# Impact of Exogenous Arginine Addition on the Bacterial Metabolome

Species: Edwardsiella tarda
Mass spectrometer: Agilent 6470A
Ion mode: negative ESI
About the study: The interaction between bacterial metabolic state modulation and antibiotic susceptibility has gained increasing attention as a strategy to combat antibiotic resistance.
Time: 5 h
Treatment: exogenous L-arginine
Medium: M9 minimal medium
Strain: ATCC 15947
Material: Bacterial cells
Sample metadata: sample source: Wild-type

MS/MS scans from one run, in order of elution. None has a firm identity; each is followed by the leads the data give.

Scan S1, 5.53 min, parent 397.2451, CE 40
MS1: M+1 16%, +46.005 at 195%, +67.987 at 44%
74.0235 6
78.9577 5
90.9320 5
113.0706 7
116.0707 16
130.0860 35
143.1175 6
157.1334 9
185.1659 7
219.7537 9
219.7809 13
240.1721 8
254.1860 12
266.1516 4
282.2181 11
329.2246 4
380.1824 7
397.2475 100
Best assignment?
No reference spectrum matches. No confident formula.

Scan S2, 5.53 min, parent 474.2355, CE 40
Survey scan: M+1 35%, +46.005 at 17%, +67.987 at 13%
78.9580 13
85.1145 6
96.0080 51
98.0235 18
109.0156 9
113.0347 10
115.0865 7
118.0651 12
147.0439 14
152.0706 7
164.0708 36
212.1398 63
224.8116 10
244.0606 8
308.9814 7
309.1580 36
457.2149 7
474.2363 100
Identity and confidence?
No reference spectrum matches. No confident formula.

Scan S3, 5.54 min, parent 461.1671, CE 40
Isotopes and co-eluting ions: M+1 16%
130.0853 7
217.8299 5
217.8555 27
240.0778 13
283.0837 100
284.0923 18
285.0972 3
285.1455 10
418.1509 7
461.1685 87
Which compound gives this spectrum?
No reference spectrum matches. Formula candidates: C21H25N4O8- 0.20.

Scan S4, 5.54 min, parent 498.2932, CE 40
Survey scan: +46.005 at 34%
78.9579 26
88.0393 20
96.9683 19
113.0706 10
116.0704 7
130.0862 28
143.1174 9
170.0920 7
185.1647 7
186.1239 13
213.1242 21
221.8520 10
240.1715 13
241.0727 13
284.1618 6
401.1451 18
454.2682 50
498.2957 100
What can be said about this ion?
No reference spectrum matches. No confident formula.

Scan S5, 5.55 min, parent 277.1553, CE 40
58.0286 3
70.0286 11 C3H4NO-
71.0490 21 C4H7O-
87.0552 6 C3H7N2O- (loss of C12H14O2)
99.0438 6 C5H7O2- (loss of C10H14N2O)
129.1022 5 C6H13N2O- (loss of C9H8O2)
130.0320 10
146.0813 100 C6H12NO3- (loss of C9H9N)
147.0588 5
217.1190 25
217.8970 3
277.1562 19 C15H21N2O3- precursor
Which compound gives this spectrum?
Ion C15H21N2O3-, likely [M-H]- of C15H22N2O3; structure open. Class: Carboxylic acids and derivatives. Estimated probability 0.78. The spectrum may be mixed.

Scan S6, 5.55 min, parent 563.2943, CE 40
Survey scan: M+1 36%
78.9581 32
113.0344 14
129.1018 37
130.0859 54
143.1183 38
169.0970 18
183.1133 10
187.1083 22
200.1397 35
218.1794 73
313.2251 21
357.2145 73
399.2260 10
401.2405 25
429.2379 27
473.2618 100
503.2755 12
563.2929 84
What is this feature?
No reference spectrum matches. No confident formula. Neutral losses: C6H10O5 to 401.2405.

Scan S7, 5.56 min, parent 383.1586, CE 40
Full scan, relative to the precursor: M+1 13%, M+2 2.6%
78.9578 12 O3P-
122.0961 4 C8H12N-
125.0962 14 C8H13O-
140.0104 5 C2H7NO4P-
168.1021 73 C9H14NO2-
186.1128 100 C9H16NO3- (loss of C5H12NO5P)
187.0969 11 C9H15O4- (loss of C5H13N2O4P)
196.0369 5 C5H11NO5P- (loss of C9H17NO3)
214.0481 7 C5H13NO6P- (loss of C9H15NO2)
383.1586 77 C14H28N2O8P- precursor
What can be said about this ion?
Ion C14H28N2O8P-, likely [M-H]- of C14H29N2O8P; structure open. Class: Glycerophospholipids. Estimated probability 0.79.

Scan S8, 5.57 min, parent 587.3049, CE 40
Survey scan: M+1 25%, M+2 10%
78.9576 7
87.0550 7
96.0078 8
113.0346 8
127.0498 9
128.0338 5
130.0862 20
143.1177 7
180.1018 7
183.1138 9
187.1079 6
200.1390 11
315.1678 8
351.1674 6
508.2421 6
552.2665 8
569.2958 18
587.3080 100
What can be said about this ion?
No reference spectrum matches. No confident formula. Neutral losses: H2O + NH3 to 552.2665.

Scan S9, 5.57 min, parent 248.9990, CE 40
112.9844 100 C2F3O2- (loss of C5H3F3O)
116.9946 36 C5F3- (loss of C2H3F3O3)
118.9936 12 C4HF2O2- (loss of C3H2F4O)
121.0279 11
132.9896 10 C5F3O- (loss of C2H3F3O2)
136.9845 10 C4F3O2- (loss of C3H3F3O)
145.0094 13
161.0014 10
164.9958 28 C6HF4O- (loss of CH2F2O2)
180.9906 14 C6HF4O2- (loss of CH2F2O)
181.0473 9
182.9863 11 C6F5O- (loss of CH3FO2)
185.0018 14 C6H2F5O- (loss of CHFO2)
188.9962 17 C5H2F5O2- (loss of C2HFO)
208.9841 17
209.0036 10
228.9910 21 C7H2F5O3- (loss of HF)
248.9993 57 C7H3F6O3- precursor
What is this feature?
Tentative composition C7H3F6O3-. A better scan would help confirm this. Estimated probability 0.71. The spectrum may be mixed.

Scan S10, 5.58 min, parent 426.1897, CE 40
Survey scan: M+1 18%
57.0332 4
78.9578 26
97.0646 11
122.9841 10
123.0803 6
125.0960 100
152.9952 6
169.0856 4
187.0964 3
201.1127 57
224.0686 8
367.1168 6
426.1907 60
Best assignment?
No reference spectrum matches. Formula candidates: C17H33NO9P- 0.87. The first would be C17H34NO9P as [M-H]-. Under C17H33NO9P-: fragment formulas: 224.0686 C7H15NO5P-, 201.1127 C10H17O4-, 152.9952 C3H6O5P-, 125.0960 C8H13O-, 123.0803 C8H11O-, 122.9841 C2H4O4P-, 97.0646 C6H9O-, 78.9578 O3P-.

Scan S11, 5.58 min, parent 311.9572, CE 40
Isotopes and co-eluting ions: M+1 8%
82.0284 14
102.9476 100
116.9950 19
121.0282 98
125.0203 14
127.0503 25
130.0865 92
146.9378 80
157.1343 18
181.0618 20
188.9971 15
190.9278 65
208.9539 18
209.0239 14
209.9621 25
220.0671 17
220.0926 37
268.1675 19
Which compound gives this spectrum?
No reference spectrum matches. No confident formula.

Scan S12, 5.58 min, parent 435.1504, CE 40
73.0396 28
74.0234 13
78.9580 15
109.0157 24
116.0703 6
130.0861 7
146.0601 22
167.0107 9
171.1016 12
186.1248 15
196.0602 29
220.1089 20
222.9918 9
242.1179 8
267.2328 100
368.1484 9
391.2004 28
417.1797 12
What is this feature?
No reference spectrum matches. No confident formula. The spectrum may be mixed.

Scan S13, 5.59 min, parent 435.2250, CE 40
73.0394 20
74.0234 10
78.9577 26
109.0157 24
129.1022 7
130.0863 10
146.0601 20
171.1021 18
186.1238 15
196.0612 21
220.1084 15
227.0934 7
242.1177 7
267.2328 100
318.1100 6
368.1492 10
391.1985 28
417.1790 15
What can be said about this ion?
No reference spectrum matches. Formula candidates: C21H31N4O6- 0.13. The spectrum may be mixed.

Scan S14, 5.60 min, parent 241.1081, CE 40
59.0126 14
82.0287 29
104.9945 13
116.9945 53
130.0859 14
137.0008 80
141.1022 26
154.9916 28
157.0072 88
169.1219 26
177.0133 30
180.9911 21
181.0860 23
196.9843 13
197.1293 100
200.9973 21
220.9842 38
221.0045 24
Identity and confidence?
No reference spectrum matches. No confident formula. The spectrum may be mixed.

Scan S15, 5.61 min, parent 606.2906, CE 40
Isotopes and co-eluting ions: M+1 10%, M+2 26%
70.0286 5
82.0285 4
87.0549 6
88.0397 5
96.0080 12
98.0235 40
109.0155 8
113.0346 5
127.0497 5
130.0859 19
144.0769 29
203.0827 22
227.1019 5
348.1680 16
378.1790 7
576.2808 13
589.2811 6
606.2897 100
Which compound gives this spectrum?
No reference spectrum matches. No confident formula.

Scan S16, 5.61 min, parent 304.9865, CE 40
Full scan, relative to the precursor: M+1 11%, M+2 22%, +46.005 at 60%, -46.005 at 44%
92.9943 33
103.9188 19
104.9944 32
116.9274 16
116.9950 16
128.9952 17
129.0545 18
142.9427 18
154.9917 100 C5H2F2NaO2- (loss of C2H2F4O3)
174.9551 17
181.0098 20 C6H4F3O3- (loss of CF3NaO2)
192.9889 22 C5H2F4NaO2- (loss of C2H2F2O3)
216.9888 40
220.9829 80
240.9899 31 C6H3F5NaO3- (loss of CHFO2)
244.9848 21 C5H3F5NaO4- (loss of C2HFO)
264.9900 19
304.9896 30
Annotation?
Tentative composition C7H4F6NaO5-. This ion alone may not settle the call. Estimated probability 0.88.

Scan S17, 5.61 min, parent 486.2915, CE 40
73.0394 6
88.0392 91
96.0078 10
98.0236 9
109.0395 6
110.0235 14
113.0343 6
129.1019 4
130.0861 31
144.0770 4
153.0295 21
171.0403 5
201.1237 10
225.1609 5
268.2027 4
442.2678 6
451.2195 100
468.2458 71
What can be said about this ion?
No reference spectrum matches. No confident formula. The spectrum may be mixed.

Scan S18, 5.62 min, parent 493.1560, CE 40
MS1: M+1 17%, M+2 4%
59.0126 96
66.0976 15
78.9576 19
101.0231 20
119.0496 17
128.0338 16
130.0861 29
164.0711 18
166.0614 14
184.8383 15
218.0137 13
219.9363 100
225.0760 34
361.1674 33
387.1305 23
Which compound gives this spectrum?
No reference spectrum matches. No confident formula.

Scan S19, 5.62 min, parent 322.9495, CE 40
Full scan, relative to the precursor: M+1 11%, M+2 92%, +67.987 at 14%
59.0125 28 C2H3O2-
71.0127 19 C3H3O2-
85.0285 49 C4H5O2-
92.9944 29
95.0127 23 C5H3O2-
98.0234 20
110.9397 74 C2HCl2O-
113.0232 100 C5H5O3-
130.0861 18
142.9917 21
175.0235 44 C6H7O6- (loss of C2H3Cl3O)
192.9889 60 C6H6ClO5- (loss of C2H4Cl2O2)
199.0003 23 C5H8ClO6- (loss of C3H2Cl2O)
220.1854 28
255.0524 49
258.9777 28 C7H9Cl2O6- (loss of CHClO)
286.9728 60 C8H9Cl2O7- (loss of HCl)
322.9474 27 C8H10Cl3O7- precursor
What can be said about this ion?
Ion C8H10Cl3O7-, likely [M-H]- of C8H11Cl3O7; structure open. Class: Organooxygen compounds. Estimated probability 0.74.
Ranked candidates for C8H11Cl3O7 [M-H]-: Urochloralic acid, O=C(O)C1OC(OCC(Cl)(Cl)Cl)C(O)C(O)C1O (0.46); O=C(O)C1OC(OC(Cl)(Cl)CCl)C(O)C(O)C1O (0.12); none of these (0.42)

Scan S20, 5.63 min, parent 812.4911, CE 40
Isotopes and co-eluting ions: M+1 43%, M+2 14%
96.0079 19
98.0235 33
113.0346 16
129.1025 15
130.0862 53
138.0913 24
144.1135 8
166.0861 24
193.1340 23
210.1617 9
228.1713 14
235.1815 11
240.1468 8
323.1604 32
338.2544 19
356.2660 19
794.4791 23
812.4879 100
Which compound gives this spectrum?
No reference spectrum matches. No confident formula. Neutral losses: H2O to 794.4791.

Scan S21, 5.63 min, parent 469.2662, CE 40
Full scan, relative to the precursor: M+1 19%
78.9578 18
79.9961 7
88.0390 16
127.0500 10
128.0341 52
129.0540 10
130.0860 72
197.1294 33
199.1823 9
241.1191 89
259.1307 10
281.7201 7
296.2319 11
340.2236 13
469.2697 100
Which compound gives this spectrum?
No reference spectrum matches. Formula candidates: C22H37N4O7- 0.19. Neutral losses: C5H7NO3 to 340.2236.

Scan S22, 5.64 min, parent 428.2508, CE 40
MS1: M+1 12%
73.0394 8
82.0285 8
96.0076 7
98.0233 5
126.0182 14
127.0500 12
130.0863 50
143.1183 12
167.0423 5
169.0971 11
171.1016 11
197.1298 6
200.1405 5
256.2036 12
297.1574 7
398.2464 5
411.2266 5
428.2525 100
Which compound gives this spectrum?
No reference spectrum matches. Formula candidates: C17H39N3O7P- 0.23.

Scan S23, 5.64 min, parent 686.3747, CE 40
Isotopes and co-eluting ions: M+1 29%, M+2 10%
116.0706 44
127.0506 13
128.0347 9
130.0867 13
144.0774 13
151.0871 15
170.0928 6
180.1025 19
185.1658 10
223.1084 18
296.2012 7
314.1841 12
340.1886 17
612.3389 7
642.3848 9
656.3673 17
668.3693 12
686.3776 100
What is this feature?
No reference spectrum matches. No confident formula.

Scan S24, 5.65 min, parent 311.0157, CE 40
68.9946 23 CF3-
96.9589 18
128.9952 21
138.9995 23
143.0097 20 C7H2F3- (loss of C2H4F4O4)
146.9604 61
159.0060 29 C7H2F3O- (loss of C2H4F4O3)
166.9938 19
174.9553 100
178.9926 27 C4HF6O- (loss of C5H5FO3)
179.0106 17 C7H3F4O- (loss of C2H3F3O3)
187.0012 36 C5H3F4O3- (loss of C4H3F3O)
194.9870 24
207.0072 38
219.7730 50
227.0138 23 C5H5F6O3- (loss of C4HFO)
270.9836 17 C6H2F7O4- (loss of C3H4)
290.9894 23
Which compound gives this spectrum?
Tentative composition C9H6F7O4-. This ion alone may not settle the call. Estimated probability 0.63. The spectrum may be mixed.

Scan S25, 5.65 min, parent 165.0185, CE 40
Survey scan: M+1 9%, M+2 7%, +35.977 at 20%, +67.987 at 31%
116.9946 8
119.0491 10
121.0285 100 C7H5O2- (loss of CO2)
121.0647 16
144.9896 6
165.0183 18 C8H5O4- precursor
Which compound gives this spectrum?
Ion C8H5O4-, likely [M-H]- of C8H6O4; structure open. Estimated probability 0.89.
Ranked candidates for C8H6O4 [M-H]-: Terephthalic acid, O=C(O)c1ccc(C(=O)O)cc1 (0.27); none of these (0.73)
